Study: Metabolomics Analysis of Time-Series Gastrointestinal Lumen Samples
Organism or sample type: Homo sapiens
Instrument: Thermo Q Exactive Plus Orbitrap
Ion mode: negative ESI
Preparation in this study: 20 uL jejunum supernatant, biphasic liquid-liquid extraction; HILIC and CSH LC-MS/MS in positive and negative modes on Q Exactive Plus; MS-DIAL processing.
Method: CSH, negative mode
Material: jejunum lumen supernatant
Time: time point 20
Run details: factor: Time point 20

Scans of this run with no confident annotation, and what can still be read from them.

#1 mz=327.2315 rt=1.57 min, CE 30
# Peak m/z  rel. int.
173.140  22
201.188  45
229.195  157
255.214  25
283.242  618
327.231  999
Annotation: Tentatively the lipid FA 22:6 (C22H32O2, [M-H]-). A better scan would help confirm this. Confidence 0.59.
Fragment ions: m/z 229.195 C17H25- loss of C5H6O2 | m/z 283.242 C21H31- loss of CO2 | m/z 327.231 C22H31O2- (precursor)

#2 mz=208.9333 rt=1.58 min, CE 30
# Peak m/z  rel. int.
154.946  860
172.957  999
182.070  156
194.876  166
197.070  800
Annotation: Reads as inorganic or metal-containing ion. Confidence 0.80.

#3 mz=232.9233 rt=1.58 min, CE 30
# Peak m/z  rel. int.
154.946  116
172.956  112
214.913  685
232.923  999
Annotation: Reads as inorganic or metal-containing ion. A better scan would help confirm this. Confidence 0.78.

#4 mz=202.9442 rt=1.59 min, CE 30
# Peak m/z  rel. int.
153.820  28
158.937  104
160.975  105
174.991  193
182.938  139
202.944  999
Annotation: Reads as inorganic or metal-containing ion. Confidence 0.80.

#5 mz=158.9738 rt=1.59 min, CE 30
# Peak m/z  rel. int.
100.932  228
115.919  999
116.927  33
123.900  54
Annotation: Reads as inorganic or metal-containing ion. Confidence 0.80.

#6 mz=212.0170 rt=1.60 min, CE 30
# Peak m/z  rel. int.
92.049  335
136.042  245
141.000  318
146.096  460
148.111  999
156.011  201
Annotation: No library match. Formula: undetermined. The spectrum may be mixed.

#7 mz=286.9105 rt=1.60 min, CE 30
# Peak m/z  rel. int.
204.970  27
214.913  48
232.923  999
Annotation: Reads as metal adduct ion. Confidence 0.62.

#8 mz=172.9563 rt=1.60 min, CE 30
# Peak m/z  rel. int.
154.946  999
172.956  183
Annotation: Best ion formula, uncertain: C7H3Cl2O-. May be an in-source fragment. Confidence 0.82.

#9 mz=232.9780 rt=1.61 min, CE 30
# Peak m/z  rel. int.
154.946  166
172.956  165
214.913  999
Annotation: Reads as inorganic or metal-containing ion. Confidence 0.80. The spectrum may be mixed.

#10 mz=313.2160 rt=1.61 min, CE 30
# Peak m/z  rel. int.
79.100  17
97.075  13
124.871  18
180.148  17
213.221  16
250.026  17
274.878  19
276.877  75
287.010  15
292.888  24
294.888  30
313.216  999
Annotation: Best ion formula, uncertain: C21H29O2-. A better scan would help confirm this.

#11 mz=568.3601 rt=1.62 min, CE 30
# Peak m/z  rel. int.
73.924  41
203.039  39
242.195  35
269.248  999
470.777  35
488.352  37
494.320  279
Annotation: Ion formula C27H55NO9P-; adduct and structure open. A better scan would help confirm this. Confidence 0.97.
Fragment ions: m/z 269.248 C17H33O2- | m/z 494.320 C24H49NO7P- loss of C3H6O2

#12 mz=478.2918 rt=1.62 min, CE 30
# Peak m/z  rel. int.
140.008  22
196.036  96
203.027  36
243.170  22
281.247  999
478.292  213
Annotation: Tentatively the lipid LPE 18:1 (C23H46NO7P, [M-H]-). Confidence 0.56.
Fragment ions: m/z 196.036 C5H11NO5P- | m/z 281.247 C18H33O2- loss of C5H12NO5P | m/z 478.292 C23H45NO7P- (precursor)

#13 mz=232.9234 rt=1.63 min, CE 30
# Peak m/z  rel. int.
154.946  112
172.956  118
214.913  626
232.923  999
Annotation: Reads as inorganic or metal-containing ion. Confidence 0.80.

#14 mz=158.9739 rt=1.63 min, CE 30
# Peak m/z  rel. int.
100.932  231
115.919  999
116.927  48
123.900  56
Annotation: Reads as inorganic or metal-containing ion. Confidence 0.80.

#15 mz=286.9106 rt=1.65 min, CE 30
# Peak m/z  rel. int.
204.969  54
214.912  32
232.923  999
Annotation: Reads as metal adduct ion. Confidence 0.62.
